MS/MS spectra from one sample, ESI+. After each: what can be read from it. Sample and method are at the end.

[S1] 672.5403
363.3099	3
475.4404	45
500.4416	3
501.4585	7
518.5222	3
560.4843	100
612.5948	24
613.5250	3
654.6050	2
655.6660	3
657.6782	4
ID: Likely inorganic or metal-containing ion. A better scan would help confirm this. Retention 37.8 min.

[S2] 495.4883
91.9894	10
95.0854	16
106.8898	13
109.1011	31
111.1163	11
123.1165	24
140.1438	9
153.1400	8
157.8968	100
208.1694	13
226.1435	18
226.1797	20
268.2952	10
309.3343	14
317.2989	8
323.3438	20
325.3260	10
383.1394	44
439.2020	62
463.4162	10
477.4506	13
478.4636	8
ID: Composition C31H63N2O2+; not identified further. A better scan would help confirm this. Retention 38.0 min.

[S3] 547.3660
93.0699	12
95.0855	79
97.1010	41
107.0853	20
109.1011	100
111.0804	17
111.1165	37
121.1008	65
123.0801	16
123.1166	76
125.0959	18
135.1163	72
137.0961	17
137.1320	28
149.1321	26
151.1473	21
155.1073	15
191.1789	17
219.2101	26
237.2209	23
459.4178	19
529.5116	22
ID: By mass alone: 155.1073 C9H15O2+, 151.1473 C11H19+, 149.1321 C11H17+, 137.1320 C10H17+, 135.1163 C10H15+, 123.1166 C9H15+, 121.1008 C9H13+, 111.1165 C8H15+, 109.1011 C8H13+, 107.0853 C8H11+, 97.1010 C7H13+, 95.0855 C7H11+, 93.0699 C7H9+. Tentative formulas, best first: C32H51O7+ 0.20. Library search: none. Retention 38.0 min.

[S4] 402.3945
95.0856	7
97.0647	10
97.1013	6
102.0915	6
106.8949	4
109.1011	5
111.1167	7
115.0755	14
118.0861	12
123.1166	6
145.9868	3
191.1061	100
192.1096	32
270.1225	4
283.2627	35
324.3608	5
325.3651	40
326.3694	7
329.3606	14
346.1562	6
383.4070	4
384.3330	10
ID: By mass alone: 123.1166 C9H15+, 118.0861 C5H12NO2+, 111.1167 C8H15+, 97.1013 C7H13+, 95.0856 C7H11+. Formula: undetermined. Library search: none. Retention 38.2 min.

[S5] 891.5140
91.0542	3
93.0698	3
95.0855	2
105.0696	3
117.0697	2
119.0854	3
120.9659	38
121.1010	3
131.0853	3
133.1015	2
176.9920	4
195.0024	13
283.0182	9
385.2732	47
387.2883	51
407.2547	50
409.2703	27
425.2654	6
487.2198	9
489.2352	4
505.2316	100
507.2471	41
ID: Likely formula C50H77O10P ([M+Na]+, ion C50H77NaO10P+). Likely class: Glycerophospholipids. Retention 38.2 min.
Peak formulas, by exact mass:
  176.9920 = C3H7NaO5P+
  195.0024 = C3H9NaO6P+
  283.0182 = C6H13NaO9P+

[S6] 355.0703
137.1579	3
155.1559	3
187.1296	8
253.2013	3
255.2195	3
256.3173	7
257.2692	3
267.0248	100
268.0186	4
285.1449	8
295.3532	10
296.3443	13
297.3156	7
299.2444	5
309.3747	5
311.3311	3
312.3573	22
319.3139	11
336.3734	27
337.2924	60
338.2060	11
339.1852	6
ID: Likely siloxane background ion. A better scan would help confirm this. Retention 38.3 min.

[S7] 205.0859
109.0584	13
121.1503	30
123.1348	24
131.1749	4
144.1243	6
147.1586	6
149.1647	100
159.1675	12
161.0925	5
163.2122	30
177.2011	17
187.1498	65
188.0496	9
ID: Composition C12H13O3+; not identified further. A better scan would help confirm this. Much of the strong signal is not assigned to this ion. Retention 38.4 min.

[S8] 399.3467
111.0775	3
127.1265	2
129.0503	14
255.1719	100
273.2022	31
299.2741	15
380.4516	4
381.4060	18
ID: Composition C24H47O4+; not identified further. A better scan would help confirm this. Much of the strong signal is not assigned to this ion. Retention 38.5 min.

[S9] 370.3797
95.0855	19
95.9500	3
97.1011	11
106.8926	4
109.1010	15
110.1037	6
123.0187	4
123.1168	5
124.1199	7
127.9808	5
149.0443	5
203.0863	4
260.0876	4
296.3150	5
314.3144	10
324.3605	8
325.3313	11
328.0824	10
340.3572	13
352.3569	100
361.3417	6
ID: Tentative composition C22H48N3O+. A better scan would help confirm this. Retention 38.7 min.

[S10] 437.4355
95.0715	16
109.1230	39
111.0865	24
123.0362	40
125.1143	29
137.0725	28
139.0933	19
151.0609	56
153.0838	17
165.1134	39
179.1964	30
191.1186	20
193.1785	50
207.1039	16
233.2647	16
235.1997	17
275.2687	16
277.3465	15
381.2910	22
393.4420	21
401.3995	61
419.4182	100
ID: Tentative composition C29H57O2+. A better scan would help confirm this. Much of the strong signal is not assigned to this ion. Retention 38.7 min.

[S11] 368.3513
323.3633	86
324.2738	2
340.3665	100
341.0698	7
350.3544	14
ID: Composition C23H46NO2+; not identified further. A better scan would help confirm this. Much of the strong signal is not assigned to this ion. Retention 39.0 min.

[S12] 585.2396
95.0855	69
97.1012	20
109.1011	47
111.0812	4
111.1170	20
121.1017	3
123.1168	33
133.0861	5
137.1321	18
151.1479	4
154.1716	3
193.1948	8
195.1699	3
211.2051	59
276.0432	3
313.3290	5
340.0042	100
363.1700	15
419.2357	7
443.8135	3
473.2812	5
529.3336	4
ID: By mass alone: 137.1321 C10H17+, 123.1168 C9H15+, 111.1170 C8H15+, 109.1011 C8H13+, 97.1012 C7H13+, 95.0855 C7H11+. Formula: undetermined. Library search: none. Retention 39.1 min.

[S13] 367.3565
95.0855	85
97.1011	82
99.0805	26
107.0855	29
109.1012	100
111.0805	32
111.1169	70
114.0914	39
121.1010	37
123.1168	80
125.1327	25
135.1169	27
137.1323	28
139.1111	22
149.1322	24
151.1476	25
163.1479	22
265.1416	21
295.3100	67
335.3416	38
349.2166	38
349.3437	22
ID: Likely formula C24H46O2 ([M+H]+, ion C24H47O2+). Retention 39.1 min.
Peak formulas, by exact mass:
  95.0855 = C7H11+
  97.1011 = C7H13+
  99.0805 = C6H11O+
  107.0855 = C8H11+
  109.1012 = C8H13+
  111.0805 = C7H11O+
  111.1169 = C8H15+
  121.1010 = C9H13+
  123.1168 = C9H15+
  125.1327 = C9H17+
  135.1169 = C10H15+
  137.1323 = C10H17+
  139.1111 = C9H15O+
  149.1322 = C11H17+
  151.1476 = C11H19+
  163.1479 = C12H19+

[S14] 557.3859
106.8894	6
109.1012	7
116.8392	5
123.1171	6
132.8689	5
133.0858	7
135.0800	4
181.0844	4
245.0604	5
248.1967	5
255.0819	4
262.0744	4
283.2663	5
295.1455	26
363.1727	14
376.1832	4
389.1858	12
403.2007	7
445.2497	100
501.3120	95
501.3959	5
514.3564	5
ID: By mass alone: 123.1171 C9H15+, 109.1012 C8H13+. Formula: undetermined. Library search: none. Retention 39.2 min.

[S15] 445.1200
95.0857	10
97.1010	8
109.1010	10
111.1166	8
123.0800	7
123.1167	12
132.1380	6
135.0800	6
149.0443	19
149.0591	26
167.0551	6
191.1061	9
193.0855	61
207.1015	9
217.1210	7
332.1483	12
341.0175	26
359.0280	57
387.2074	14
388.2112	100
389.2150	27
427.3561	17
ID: Likely siloxane background ion. Retention 39.3 min.

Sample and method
Species: Homo sapiens
MS platform: LTQ Orbitrap Velos
Treatment: icMERS-CoV infection
Time: 36 h
Method: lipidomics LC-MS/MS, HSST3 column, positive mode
Material: primary lung fibroblasts
Dataset: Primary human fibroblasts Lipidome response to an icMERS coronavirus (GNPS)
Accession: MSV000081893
